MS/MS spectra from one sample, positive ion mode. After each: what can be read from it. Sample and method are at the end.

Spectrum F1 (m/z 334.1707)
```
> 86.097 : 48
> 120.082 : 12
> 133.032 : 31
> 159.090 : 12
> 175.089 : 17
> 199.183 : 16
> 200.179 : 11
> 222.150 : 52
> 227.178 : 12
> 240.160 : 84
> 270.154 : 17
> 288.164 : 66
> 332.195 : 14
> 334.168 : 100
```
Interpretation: Neutral losses: CH2O2 + H2O to 270.154. Retention time: 170 s.

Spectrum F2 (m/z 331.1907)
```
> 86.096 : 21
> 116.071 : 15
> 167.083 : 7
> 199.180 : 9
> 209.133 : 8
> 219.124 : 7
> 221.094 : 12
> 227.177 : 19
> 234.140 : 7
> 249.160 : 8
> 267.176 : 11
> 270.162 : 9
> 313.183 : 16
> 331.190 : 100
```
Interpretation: Neutral losses: CH2O2 + H2O to 267.176. Fragments with one fitting formula: 86.096 C5H12N+. Often a marker: 86.096 (leucine or isoleucine immonium); isomers are possible. Retention time: 165 s.

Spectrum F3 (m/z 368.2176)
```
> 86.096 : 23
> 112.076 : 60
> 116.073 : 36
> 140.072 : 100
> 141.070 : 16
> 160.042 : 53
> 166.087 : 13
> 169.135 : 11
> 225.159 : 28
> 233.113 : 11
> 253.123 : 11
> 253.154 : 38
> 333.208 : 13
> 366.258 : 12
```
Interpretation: Tentative composition C18H30N3O5+. Retention time: 177 s.

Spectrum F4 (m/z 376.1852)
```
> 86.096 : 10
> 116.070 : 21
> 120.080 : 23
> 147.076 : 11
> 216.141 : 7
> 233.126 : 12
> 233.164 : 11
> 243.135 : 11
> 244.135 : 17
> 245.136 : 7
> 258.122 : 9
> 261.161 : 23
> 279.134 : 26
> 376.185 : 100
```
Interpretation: Tentative composition C19H26N3O5+. This scan alone may not settle the call. Retention time: 167 s.
Assigned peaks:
376.185 C19H26N3O5+ (precursor)
279.134 C14H19N2O4+ loss of C5H7NO
261.161 C15H21N2O2+ loss of C4H5NO3
243.135 C11H19N2O4+ loss of C8H7NO
233.164 C14H21N2O+ loss of C5H5NO4
147.076 C5H11N2O3+
120.080 C8H10N+
116.070 C5H10NO2+
86.096 C5H12N+

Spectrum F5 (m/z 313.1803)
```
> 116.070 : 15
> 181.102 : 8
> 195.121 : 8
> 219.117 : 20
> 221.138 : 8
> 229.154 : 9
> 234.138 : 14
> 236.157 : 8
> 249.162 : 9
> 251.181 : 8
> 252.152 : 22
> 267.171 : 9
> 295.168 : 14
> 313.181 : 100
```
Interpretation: Ion formula C20H25O3+; adduct and structure open. Retention time: 165 s.

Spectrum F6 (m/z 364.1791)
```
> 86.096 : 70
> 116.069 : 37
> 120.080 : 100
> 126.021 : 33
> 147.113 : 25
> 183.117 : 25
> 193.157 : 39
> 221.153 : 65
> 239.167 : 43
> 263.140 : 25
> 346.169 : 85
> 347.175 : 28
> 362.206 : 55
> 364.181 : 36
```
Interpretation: Neutral losses: H2O to 346.169. Fragments with one fitting formula: 147.113 C6H15N2O2+, 120.080 C8H10N+, 86.096 C5H12N+. Often a marker: 120.080 (phenylalanine immonium), 86.096 (leucine or isoleucine immonium); isomers are possible. Retention time: 181 s.

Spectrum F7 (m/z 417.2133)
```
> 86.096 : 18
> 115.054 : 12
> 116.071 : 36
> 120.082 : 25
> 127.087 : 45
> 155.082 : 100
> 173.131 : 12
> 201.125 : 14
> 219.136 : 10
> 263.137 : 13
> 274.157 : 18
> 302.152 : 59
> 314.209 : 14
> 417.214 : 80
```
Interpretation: Tentative composition C21H29N4O5+. Retention time: 176 s.
Possible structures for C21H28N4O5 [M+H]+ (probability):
5% CC=C(NC(=O)C(C)N)C(=O)NC(Cc1ccccc1)C(=O)N1CCCC1C(=O)O (in silico)
5% NC(Cc1ccccc1)C(=O)N1CCCC1C(=O)NCC(=O)N1CCCC1C(=O)O
4% NCC(=O)N1CCCC1C(=O)NC(Cc1ccccc1)C(=O)N1CCCC1C(=O)O (in silico)
86% none of these
Assigned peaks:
417.214 C21H29N4O5+ (precursor)
314.209 C18H26N4O+•
274.157 C17H22O3+•
219.136 C12H17N3O+•
155.082 C7H11N2O2+
127.087 C6H11N2O+
116.071 C5H10NO2+
115.054 C9H7+
86.096 C5H12N+

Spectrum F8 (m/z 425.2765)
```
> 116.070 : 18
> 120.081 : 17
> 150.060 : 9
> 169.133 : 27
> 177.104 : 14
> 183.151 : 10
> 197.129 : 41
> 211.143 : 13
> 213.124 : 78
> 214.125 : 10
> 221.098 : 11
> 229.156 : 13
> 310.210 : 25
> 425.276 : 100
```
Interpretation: Likely formula C21H36N4O5 ([M+H]+, ion C21H37N4O5+). Retention time: 167 s.
Assigned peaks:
425.276 C21H37N4O5+ (precursor)
213.124 C10H17N2O3+
197.129 C10H17N2O2+
169.133 C9H17N2O+
120.081 C8H10N+
116.070 C5H10NO2+

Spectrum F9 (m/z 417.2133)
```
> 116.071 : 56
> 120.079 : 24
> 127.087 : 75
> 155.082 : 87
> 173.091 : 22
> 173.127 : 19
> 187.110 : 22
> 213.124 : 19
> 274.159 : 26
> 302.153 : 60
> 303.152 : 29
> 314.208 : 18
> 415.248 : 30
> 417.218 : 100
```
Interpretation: Fragments with one fitting formula: 127.087 C6H11N2O+, 116.071 C5H10NO2+. Retention time: 178 s.

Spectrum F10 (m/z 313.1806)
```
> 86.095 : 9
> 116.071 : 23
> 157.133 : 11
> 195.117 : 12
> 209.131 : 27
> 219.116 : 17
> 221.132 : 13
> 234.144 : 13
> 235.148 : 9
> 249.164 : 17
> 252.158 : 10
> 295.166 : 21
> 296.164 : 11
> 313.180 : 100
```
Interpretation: Neutral losses: CH2O2 + H2O to 249.164. Fragments with one fitting formula: 157.133 C8H17N2O+. Retention time: 166 s.

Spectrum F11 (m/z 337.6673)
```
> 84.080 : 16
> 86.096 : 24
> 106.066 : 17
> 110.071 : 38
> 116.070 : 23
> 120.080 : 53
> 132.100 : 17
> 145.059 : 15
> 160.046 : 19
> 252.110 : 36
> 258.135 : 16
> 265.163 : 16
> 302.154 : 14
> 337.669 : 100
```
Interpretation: Fragments with one fitting formula: 110.071 C5H8N3+, 106.066 C7H8N+, 86.096 C5H12N+, 84.080 C5H10N+. Often a marker: 110.071 (histidine immonium), 86.096 (leucine or isoleucine immonium), 84.080 (lysine or pipecolate immonium); isomers are possible. Retention time: 180 s.

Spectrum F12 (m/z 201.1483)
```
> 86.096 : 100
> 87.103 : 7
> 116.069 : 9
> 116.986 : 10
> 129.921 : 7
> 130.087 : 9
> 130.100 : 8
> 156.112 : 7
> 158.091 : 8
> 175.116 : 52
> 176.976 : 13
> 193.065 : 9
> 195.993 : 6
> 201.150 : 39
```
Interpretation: Fragments with one fitting formula: 130.087 C6H12NO2+. Retention time: 169 s.

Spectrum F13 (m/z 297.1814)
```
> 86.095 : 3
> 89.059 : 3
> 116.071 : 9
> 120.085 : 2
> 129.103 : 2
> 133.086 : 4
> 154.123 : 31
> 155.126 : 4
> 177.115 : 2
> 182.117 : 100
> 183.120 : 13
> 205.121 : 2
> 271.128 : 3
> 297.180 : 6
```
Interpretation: Likely formula C15H24N2O4 ([M+H]+, ion C15H25N2O4+). Retention time: 178 s.
Assigned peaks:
297.180 C15H25N2O4+ (precursor)
182.117 C10H16NO2+ loss of C5H9NO2
154.123 C9H16NO+ loss of C6H9NO3
116.071 C5H10NO2+ loss of C10H15NO2

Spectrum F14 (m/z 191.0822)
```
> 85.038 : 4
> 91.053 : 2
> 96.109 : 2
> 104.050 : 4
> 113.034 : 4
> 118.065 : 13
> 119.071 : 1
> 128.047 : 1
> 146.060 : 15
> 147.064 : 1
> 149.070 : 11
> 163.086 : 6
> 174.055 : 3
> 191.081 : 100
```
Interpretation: Likely formula C10H10N2O2 ([M+H]+, ion C10H11N2O2+). Retention time: 172 s.
Assigned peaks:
191.081 C10H11N2O2+ (precursor)
174.055 C10H8NO2+ loss of NH3
163.086 C9H11N2O+ loss of CO
149.070 C8H9N2O+ loss of C2H2O
146.060 C9H8NO+ loss of CH3NO
118.065 C8H8N+ loss of C2H3NO2
113.034 C4H5N2O2+ loss of C6H6
104.050 C7H6N+ loss of C3H5NO2

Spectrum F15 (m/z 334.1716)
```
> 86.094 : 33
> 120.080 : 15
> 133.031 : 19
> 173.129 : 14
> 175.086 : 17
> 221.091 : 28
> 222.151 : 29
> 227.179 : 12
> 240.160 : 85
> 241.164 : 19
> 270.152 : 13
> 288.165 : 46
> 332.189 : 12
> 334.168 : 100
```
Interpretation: Unknown. Retention time: 168 s.

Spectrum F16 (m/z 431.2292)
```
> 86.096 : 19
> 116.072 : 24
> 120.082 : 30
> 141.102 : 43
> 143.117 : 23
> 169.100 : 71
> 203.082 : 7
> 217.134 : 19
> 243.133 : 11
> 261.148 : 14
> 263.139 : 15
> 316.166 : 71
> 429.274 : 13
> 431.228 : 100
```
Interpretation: Likely formula C22H30N4O5 ([M+H]+, ion C22H31N4O5+). Likely class: Polypeptides. Retention time: 179 s.
Possible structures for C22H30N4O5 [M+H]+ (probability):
8% CC(N)C(=O)N1CCCC1C(=O)NC(Cc1ccccc1)C(=O)N1CCCC1C(=O)O (in silico)
4% CC(NC(=O)C1CCCN1)C(=O)NC(Cc1ccccc1)C(=O)N1CCCC1C(=O)O (in silico)
88% none of these
Assigned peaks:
431.228 C22H31N4O5+ (precursor)
316.166 C17H22N3O3+ loss of C5H9NO2
263.139 C14H19N2O3+ loss of C8H12N2O2
261.148 C16H21O3+ loss of C6H10N4O2
217.134 C13H17N2O+
203.082 C11H11N2O2+
143.117 C7H15N2O+
141.102 C7H13N2O+
86.096 C5H12N+

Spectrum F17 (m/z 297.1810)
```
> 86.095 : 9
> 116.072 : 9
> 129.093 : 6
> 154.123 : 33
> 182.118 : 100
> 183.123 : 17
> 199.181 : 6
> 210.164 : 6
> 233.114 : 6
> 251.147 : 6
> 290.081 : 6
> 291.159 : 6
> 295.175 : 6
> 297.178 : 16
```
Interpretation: Likely formula C15H24N2O4 ([M+H]+, ion C15H25N2O4+). Likely class: Carboxylic acids and derivatives. Retention time: 177 s.
Assigned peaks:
297.178 C15H25N2O4+ (precursor)
199.181 C11H23N2O+ loss of C4H2O3
182.118 C10H16NO2+ loss of C5H9NO2
154.123 C9H16NO+ loss of C6H9NO3

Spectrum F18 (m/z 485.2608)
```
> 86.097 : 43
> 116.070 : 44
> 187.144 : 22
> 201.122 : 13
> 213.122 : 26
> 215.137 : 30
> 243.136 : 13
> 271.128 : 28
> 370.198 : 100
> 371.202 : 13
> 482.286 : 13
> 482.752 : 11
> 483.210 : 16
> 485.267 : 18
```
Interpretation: Tentative composition C22H37N4O8+. The call may need more than this one scan. Retention time: 177 s.
Assigned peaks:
370.198 C17H28N3O6+ loss of C5H9NO2
243.136 C14H17N3O+•
187.144 C9H19N2O2+
116.070 C5H10NO2+
86.097 C5H12N+

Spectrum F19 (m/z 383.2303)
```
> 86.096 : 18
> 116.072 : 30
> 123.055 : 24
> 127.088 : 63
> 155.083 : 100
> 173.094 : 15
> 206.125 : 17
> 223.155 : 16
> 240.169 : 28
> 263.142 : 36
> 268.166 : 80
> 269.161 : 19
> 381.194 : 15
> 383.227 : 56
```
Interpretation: Tentative composition C18H31N4O5+. This scan alone may not settle the call. Retention time: 167 s.
Assigned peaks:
383.227 C18H31N4O5+ (precursor)
269.161 C12H21N4O3+ loss of C6H10O2
268.166 C13H22N3O3+ loss of C5H9NO2
263.142 C17H17N3+•
173.094 C10H11N3+•
123.055 C6H7N2O+
86.096 C5H12N+

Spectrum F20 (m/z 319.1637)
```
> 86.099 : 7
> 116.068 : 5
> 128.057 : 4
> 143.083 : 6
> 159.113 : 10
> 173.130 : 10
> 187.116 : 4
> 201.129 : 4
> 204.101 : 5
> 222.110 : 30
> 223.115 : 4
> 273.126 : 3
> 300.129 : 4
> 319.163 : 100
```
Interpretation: Fragments with one fitting formula: 159.113 C7H15N2O2+. Retention time: 178 s.

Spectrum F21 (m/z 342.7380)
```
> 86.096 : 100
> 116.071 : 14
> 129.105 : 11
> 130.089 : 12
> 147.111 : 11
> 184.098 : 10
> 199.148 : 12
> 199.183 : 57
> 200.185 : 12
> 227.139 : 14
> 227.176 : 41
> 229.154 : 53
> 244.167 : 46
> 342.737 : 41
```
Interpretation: Fragments with one fitting formula: 116.071 C5H10NO2+, 86.096 C5H12N+. Often a marker: 86.096 (leucine or isoleucine immonium); isomers are possible. Retention time: 166 s.

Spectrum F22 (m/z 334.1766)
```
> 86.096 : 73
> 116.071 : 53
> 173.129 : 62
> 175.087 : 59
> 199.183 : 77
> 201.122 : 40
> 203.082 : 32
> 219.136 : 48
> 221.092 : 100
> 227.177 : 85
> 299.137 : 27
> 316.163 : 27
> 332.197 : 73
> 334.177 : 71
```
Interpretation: Tentative composition C17H24N3O4+. This scan alone may not settle the call. Retention time: 163 s.

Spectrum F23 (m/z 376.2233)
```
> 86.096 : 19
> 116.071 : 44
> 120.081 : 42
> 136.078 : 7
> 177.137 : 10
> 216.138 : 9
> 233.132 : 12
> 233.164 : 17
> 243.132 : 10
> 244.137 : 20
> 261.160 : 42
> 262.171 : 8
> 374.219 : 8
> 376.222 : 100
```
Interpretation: Likely formula C20H29N3O4 ([M+H]+, ion C20H30N3O4+). Retention time: 165 s.
Possible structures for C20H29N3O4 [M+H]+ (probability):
19% Leu-Phe-Pro, CC(C)CC(N)C(=O)NC(Cc1ccccc1)C(=O)N1CCCC1C(=O)O
18% Ile-Phe-Pro, CCC(C)C(N)C(=O)NC(Cc1ccccc1)C(=O)N1CCCC1C(=O)O
10% Phe-Leu-Pro, CC(C)CC(NC(=O)C(N)Cc1ccccc1)C(=O)N1CCCC1C(=O)O
7% Phe-Ile-Pro, CCC(C)C(NC(=O)C(N)Cc1ccccc1)C(=O)N1CCCC1C(=O)O
46% none of these
Assigned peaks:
376.222 C20H30N3O4+ (precursor)
261.160 C15H21N2O2+ loss of C5H9NO2
233.132 C18H17+ loss of C2H13N3O4
216.138 C14H18NO+ loss of C6H12N2O3
120.081 C8H10N+
116.071 C5H10NO2+
86.096 C5H12N+

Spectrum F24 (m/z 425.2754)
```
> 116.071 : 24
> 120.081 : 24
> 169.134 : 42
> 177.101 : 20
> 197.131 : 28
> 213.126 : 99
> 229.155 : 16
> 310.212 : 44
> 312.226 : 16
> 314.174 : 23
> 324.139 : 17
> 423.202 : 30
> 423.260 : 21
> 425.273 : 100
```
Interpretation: Fragments with one fitting formula: 120.081 C8H10N+, 116.071 C5H10NO2+. Often a marker: 120.081 (phenylalanine immonium); isomers are possible. Retention time: 170 s.

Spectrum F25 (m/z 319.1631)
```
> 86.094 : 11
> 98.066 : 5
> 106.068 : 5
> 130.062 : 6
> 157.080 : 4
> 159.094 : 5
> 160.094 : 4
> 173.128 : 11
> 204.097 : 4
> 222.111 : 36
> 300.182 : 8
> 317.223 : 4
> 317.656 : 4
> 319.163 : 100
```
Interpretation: Tentative composition C15H24N2NaO4+. Retention time: 179 s.

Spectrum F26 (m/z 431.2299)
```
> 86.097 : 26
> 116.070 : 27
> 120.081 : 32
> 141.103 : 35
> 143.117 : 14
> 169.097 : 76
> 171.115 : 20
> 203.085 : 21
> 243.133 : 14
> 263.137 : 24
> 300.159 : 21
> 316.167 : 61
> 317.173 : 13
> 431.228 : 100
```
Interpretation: Tentative composition C22H31N4O5+. This scan alone may not settle the call. Retention time: 180 s.
Assigned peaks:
431.228 C22H31N4O5+ (precursor)
300.159 C18H22NO3+ loss of C4H9N3O2
243.133 C11H19N2O4+ loss of C11H12N2O
169.097 C8H13N2O2+
120.081 C8H10N+
86.097 C5H12N+

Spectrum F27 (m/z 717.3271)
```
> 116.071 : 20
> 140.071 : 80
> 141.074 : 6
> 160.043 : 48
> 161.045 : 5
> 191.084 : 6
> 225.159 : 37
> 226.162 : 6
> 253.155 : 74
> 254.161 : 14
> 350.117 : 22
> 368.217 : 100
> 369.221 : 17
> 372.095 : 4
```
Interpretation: Fragments with one fitting formula: 140.071 C7H10NO2+, 116.071 C5H10NO2+. Retention time: 173 s.

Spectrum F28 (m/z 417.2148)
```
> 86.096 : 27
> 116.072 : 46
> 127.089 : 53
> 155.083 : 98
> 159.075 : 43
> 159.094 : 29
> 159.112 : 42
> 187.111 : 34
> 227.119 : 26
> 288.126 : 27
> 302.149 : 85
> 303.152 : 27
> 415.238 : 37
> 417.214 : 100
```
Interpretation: Tentative composition C21H29N4O5+. This scan alone may not settle the call. Retention time: 179 s.

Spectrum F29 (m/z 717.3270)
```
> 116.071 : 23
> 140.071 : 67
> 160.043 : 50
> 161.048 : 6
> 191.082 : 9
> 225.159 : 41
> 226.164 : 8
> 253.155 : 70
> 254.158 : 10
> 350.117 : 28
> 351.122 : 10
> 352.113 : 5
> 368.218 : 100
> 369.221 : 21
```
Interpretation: Fragments with one fitting formula: 140.071 C7H10NO2+, 116.071 C5H10NO2+. Retention time: 174 s.

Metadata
Species: Mus musculus
Acquired on: maXis
Strain: C57Bl/6
Method: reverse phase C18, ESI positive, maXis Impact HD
Material: feces
Antibiotics: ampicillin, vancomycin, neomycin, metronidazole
Health: NASH, obesity, ABX
Extract: ethanol-water (9:1)
Treatment: high-fat diet
Time: 6 months
Data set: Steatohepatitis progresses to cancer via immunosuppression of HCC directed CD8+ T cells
